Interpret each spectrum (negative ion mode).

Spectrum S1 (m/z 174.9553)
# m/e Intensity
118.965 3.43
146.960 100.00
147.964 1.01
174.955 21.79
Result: Reads as calcium adduct ion (CaC3H3O6-). It comes off at 40.3 min. CE 21.5.

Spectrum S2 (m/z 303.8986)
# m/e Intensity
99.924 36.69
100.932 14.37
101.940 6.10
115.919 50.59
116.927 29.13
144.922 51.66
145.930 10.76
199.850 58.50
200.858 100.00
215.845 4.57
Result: Likely inorganic or metal-containing ion. It comes off at 40.3 min. CE 21.5.

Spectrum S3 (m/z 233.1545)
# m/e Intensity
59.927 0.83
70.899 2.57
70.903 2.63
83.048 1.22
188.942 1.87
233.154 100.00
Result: Tentative composition C15H21O2-. This ion alone may not settle the call. It comes off at 40.3 min. CE 21.5.

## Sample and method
Sample origin: Solanum lycopersicum
Acquired on: Thermo Q Exactive Plus Orbitrap
This injection: treatment: hypoxia (48 h waterlogging); strain: Moneymaker; material: roots; method: C30 reversed phase, negative mode; extract: isopropanol/chloroform/methanol lipid extraction
Study: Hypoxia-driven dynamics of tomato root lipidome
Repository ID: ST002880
